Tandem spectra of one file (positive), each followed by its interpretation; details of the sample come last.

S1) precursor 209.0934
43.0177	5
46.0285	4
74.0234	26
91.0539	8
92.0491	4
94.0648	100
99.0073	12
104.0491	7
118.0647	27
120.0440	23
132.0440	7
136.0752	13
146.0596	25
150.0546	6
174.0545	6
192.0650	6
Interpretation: By mass alone: 136.0752 C8H10NO+, 118.0647 C8H8N+, 104.0491 C7H6N+, 99.0073 C4H3O3+, 94.0648 C6H8N+, 91.0539 C7H7+, 74.0234 C2H4NO2+, 43.0177 C2H3O+. Observed at 3.6 min. CE 35.

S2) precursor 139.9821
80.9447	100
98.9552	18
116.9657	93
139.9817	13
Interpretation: Reads as inorganic or metal-containing ion. Estimated probability 0.80. Observed at 3.8 min. CE 35.

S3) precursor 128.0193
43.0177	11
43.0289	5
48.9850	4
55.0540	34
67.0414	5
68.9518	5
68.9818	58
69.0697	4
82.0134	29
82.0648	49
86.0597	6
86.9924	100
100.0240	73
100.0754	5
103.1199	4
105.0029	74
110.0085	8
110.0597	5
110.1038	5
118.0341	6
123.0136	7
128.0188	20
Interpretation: Precursor loses CO to 100.0240, CH2O2 to 82.0134. Observed at 4.3 min. CE 35.

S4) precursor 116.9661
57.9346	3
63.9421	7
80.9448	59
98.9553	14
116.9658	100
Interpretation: Reads as inorganic or metal-containing ion. Estimated probability 0.80. Observed at 4.4 min. CE 35.

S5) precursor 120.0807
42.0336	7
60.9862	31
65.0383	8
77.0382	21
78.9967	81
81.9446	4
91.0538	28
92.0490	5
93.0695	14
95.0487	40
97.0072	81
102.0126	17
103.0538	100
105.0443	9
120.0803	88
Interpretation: Precursor loses NH3 to 103.0538, HCN to 93.0695. By mass alone: 103.0538 C8H7+, 93.0695 C7H9+, 91.0538 C7H7+, 77.0382 C6H5+, 65.0383 C5H5+, 42.0336 C2H4N+. Commonly read as 91.0538 (benzyl or tropylium), though other structures fit. Observed at 4.7 min. CE 35.

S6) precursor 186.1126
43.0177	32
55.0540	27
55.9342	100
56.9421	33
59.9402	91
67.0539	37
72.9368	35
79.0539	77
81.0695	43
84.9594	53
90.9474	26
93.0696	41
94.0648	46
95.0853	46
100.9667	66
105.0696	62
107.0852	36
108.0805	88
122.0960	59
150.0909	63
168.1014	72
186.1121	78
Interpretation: C9H16NO3+; most likely C9H15NO3 as [M+H]+. No structure assigned. Estimated probability 0.82. Observed at 5.2 min. CE 35.
Peaks: 43.0177: C2H3O+; 55.0540: C4H7+; 67.0539: C5H7+; 79.0539: C6H7+; 81.0695: C6H9+; 93.0696: C7H9+ (C2H7NO3 lost); 94.0648: C6H8N+ (C3H8O3 lost); 95.0853: C7H11+ (C2H5NO3 lost); 105.0696: C8H9+ (CH7NO3 lost); 107.0852: C8H11+ (CH5NO3 lost); 108.0805: C7H10N+ (C2H6O3 lost); 122.0960: C8H12N+ (CH2O2 + H2O lost); 150.0909: C9H12NO+ (2 H2O lost); 168.1014: C9H14NO2+ (H2O lost); 186.1121: C9H16NO3+ (precursor)

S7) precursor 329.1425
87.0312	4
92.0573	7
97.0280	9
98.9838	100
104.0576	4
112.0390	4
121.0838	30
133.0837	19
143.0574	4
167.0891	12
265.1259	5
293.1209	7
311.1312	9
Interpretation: Precursor loses C6H10O5 to 167.0891. By mass alone: 97.0280 C5H5O2+. Observed at 5.2 min. CE 35.

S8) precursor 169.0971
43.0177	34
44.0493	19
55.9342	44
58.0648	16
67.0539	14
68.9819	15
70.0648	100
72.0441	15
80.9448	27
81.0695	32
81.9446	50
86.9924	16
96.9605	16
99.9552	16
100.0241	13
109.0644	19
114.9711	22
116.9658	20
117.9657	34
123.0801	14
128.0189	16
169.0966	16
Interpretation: Ion formula probably C8H13N2O2+. This scan alone may not settle the call. Much of the strong signal is not assigned to this ion. The spectrum may be mixed. Observed at 5.3 min. CE 35.

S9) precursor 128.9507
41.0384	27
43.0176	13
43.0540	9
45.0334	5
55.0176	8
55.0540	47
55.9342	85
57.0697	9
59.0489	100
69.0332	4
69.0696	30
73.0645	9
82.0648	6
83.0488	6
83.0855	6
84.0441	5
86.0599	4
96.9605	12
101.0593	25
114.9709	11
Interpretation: Ion formula probably C2H3Cl2O2+. This spectrum alone may not be enough to confirm it. Much of the strong signal is not assigned to this ion. Observed at 5.3 min. CE 35.

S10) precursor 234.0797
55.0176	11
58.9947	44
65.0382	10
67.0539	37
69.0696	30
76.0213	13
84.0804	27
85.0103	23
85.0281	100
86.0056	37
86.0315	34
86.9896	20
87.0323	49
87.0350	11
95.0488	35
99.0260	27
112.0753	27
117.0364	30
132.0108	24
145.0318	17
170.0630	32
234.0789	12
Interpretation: Ion formula probably C9H16NO4S+. Estimated probability 0.52. Observed at 5.5 min. CE 35.
Peaks: 55.0176: C3H3O+; 58.9947: C2H3S+; 65.0382: C5H5+; 67.0539: C5H7+; 69.0696: C5H9+; 76.0213: C2H6NS+; 84.0804: C5H10N+; 85.0103: C4H5S+; 85.0281: C4H5O2+; 86.0056: C3H4NS+; 86.9896: C3H3OS+; 95.0488: C6H7O+; 99.0260: C5H7S+; 112.0753: C6H10NO+; 117.0364: C5H9OS+; 132.0108: C4H6NO2S+; 145.0318: C6H9O2S+ (C3H7NO2 lost); 170.0630: C8H12NOS+ (CH2O2 + H2O lost); 234.0789: C9H16NO4S+ (precursor)

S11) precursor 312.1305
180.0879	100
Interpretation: C12H18N5O5+; most likely C12H17N5O5 as [M+H]+. No structure assigned. Likely class: Purine nucleosides. Estimated probability 0.86. Observed at 5.6 min. CE 35.
Peaks: 180.0879: C7H10N5O+
Candidates for C12H17N5O5 [M+H]+, with the chance of each: N2,N2-Dimethylguanosine, CN(C)c1nc2c(ncn2C2OC(CO)C(O)C2O)c(=O)[nH]1: 30%; COC1OC(n2cnc3c(=O)[nH]c(N(C)C)nc32)C(O)C1O: 4%; other: 66%

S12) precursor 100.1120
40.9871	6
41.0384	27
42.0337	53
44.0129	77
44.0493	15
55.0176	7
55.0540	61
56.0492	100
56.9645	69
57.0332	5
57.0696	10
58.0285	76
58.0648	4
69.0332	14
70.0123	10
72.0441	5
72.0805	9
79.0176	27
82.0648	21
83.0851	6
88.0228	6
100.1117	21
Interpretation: The ion is C6H14N+. May be an in-source fragment. Observed at 5.7 min. CE 35.

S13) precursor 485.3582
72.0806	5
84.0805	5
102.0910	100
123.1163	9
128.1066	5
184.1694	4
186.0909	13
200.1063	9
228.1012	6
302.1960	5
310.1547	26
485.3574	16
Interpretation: C26H49N2O6+; most likely C26H48N2O6 as [M+H]+. No structure assigned. Estimated probability 0.80. Observed at 5.7 min. CE 35.
Peaks: 72.0806: C4H10N+; 84.0805: C5H10N+; 102.0910: C5H12NO+; 123.1163: C9H15+; 128.1066: C7H14NO+; 184.1694: C11H22NO+; 186.0909: C12H12NO+; 200.1063: C13H14NO+; 228.1012: C14H14NO2+; 302.1960: C15H28NO5+; 485.3574: C26H49N2O6+ (precursor)
Candidates for C26H48N2O6 [M+H]+, with the chance of each: CC1(C)CC(OC(=O)CCC(=O)OC2CC(C)(C)N(CCO)C(C)(C)C2)CC(C)(C)N1CCO: 46%; CCON1C(C)(C)CC(OC(=O)CCC(=O)OC2CC(C)(C)N(OCC)C(C)(C)C2)CC1(C)C: 7%; CC1(C)CC(C(CC(=O)O)(C(=O)O)C2CC(C)(C)N(CCO)C(C)(C)C2)CC(C)(C)N1CCO: 4%; CC(O)N1C(C)(C)CC(OC(=O)CCC(=O)OC2CC(C)(C)N(C(C)O)C(C)(C)C2)CC1(C)C: 3%; other: 40%

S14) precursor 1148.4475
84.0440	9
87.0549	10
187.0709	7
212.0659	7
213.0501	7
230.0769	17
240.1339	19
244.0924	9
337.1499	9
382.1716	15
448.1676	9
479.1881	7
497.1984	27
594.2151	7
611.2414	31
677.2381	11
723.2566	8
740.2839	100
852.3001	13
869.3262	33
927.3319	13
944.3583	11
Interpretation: By mass alone: 87.0549 C3H7N2O+, 84.0440 C4H6NO+. Observed at 5.8 min. CE 35.

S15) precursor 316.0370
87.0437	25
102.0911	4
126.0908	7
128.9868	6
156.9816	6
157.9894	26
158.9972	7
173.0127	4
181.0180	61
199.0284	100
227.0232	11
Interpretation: By mass alone: 87.0437 C4H7O2+. Observed at 6.0 min. CE 35.

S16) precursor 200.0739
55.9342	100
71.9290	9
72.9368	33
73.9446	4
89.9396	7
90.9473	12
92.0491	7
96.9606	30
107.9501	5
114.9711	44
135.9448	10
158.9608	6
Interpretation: Reads as iron adduct ion (FeC8H18NO+). Estimated probability 0.92. The spectrum may be mixed. Observed at 6.1 min. CE 35.

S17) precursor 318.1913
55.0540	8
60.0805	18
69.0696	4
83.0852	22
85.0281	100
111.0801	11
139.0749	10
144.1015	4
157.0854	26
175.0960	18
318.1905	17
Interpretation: Likely the lipid CAR 8:1;O2 (C15H27NO6, [M+H]+). Estimated probability 0.79. Observed at 6.2 min. CE 35.
Peaks: 55.0540: C4H7+; 60.0805: C3H10N+; 69.0696: C5H9+; 83.0852: C6H11+; 85.0281: C4H5O2+; 111.0801: C7H11O+; 139.0749: C8H11O2+; 144.1015: C7H14NO2+; 157.0854: C8H13O3+; 175.0960: C8H15O4+; 318.1905: C15H28NO6+ (precursor)

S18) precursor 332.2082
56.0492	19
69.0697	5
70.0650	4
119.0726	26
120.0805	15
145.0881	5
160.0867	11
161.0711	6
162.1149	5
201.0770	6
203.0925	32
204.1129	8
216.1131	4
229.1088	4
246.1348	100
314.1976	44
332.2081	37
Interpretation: [M+H]+ of C17H25N5O2; a weak lead is CCC(C(C)O)n1ncn(-c2ccc(N3CCNCC3)cc2)c1=O or something close to it. Likely class: Diazinanes. Estimated probability 0.52. Observed at 6.2 min. CE 35.
Peaks: 56.0492: C3H6N+; 69.0697: C5H9+; 70.0650: C4H8N+; 119.0726: C8H9N+•; 120.0805: C8H10N+; 160.0867: C9H10N3+; 161.0711: C9H9N2O+; 201.0770: C10H9N4O+; 203.0925: C10H11N4O+; 204.1129: C11H14N3O+; 216.1131: C12H14N3O+; 246.1348: C12H16N5O+ (C5H10O lost); 332.2081: C17H26N5O2+ (precursor)
Candidates for C17H25N5O2 [M+H]+, with the chance of each: CCC(C(C)O)n1ncn(-c2ccc(N3CCNCC3)cc2)c1=O: 18%; CCC(O)C(C)n1ncn(-c2ccc(N3CCNCC3)cc2)c1=O: 13%; other: 69%

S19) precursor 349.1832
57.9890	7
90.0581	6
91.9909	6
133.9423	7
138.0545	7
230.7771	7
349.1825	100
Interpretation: The ion is C14H30NaO8+. This ion alone may not settle the call. Observed at 6.3 min. CE 35.

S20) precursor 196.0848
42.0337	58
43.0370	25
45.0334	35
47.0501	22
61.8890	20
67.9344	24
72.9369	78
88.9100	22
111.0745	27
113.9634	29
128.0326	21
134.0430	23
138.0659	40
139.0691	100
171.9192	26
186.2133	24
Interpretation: By mass alone: 45.0334 C2H5O+, 42.0337 C2H4N+. The spectrum may be mixed. Observed at 6.3 min. CE 35.

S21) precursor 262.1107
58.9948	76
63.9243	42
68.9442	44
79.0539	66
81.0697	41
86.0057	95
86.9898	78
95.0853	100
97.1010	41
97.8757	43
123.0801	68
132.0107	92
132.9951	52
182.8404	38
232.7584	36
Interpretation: Ion formula probably C11H20NO4S+. Estimated probability 0.62. Observed at 6.4 min. CE 35.
Peaks: 58.9948: C2H3S+; 79.0539: C6H7+; 81.0697: C6H9+; 86.0057: C3H4NS+; 86.9898: C3H3OS+; 95.0853: C7H11+; 97.1010: C7H13+; 123.0801: C8H11O+; 132.0107: C4H6NO2S+; 132.9951: C4H5O3S+

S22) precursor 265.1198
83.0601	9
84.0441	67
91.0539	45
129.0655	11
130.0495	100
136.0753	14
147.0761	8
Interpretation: By mass alone: 147.0761 C5H11N2O3+, 136.0753 C8H10NO+, 130.0495 C5H8NO3+, 129.0655 C5H9N2O2+, 91.0539 C7H7+, 84.0441 C4H6NO+, 83.0601 C4H7N2+. Commonly read as 91.0539 (benzyl or tropylium), 84.0441 (glutamate or glutamine fragment), though other structures fit. Observed at 6.4 min. CE 35.

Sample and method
Sample origin: Homo sapiens
MS platform: Thermo Orbitrap Fusion Lumos Tribrid
Study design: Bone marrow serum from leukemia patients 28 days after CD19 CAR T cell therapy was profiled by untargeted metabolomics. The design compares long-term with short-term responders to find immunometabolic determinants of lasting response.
Sample metadata: time: day 28 after CAR T infusion; treatment: CD19 CAR T cell therapy; material: bone marrow serum; clinical group: leukemia, long-term responder to CD19 CAR T therapy; method: reversed-phase positive
Title: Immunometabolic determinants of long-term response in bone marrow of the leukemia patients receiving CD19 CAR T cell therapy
